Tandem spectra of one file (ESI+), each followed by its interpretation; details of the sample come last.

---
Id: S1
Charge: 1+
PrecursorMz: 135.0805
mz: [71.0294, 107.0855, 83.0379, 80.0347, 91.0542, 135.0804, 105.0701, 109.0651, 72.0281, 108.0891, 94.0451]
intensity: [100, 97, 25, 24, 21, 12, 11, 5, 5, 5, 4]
Ion C9H11O+, likely [M+H]+ of C9H10O; structure open. Retention 199 s.

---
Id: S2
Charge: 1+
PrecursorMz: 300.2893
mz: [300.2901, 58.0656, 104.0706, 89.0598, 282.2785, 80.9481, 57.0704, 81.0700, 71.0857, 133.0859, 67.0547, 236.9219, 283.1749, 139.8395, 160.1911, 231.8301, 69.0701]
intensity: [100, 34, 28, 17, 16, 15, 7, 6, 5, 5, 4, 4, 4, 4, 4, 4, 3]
Ion C18H38NO2+, likely [M+H]+ of C18H37NO2; structure open. (p = 0.78). Retention 243 s.
Peak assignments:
  57.0704 = C4H9+
  58.0656 = C3H8N+
  67.0547 = C5H7+
  69.0701 = C5H9+
  71.0857 = C5H11+
  81.0700 = C6H9+
  104.0706 = C4H10NO2+
  282.2785 = C18H36NO+ loss of H2O
  300.2901 = C18H38NO2+ (precursor)

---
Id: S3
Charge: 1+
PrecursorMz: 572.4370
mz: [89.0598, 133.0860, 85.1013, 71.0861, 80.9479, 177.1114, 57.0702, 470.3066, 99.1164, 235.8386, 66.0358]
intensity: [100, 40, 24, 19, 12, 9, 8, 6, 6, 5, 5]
Tentatively CCCCCCCCCCOCCOCCOCCOCCOCCOCCOCCOCCOCCO or a related isomer (C28H58O10, [M+NH4]+). Likely class: Organooxygen compounds. (p = 0.51). Retention 261 s.
Peak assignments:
  57.0702 = C4H9+
  71.0861 = C5H11+
  85.1013 = C6H13+
  89.0598 = C4H9O2+
  99.1164 = C7H15+
  133.0860 = C6H13O3+
  177.1114 = C8H17O4+
Ranked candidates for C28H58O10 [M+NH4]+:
  CCCCCCCCCCOCCOCCOCCOCCOCCOCCOCCOCCOCCO (51%)
  CC(C)CCCCCCCOCCOCCOCCOCCOCCOCCOCCOCCOCCO (4%)
  something else (45%)

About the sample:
Species: Leptospira
Instrument: Q Exactive
Study design: Leptospira was grown in two media (EMJH and a second medium, MM) and sampled after different cultivation times to determine how long cultivation is needed to detect enough molecules by mass spectrometry. Runs include a solvent blank, a standard mix and resuspension samples.
Preparation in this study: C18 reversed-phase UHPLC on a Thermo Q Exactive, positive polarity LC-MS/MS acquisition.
Run details: method: C18 RP-UHPLC Q Exactive positive mode
Tags: Metabolomics, Leptospira
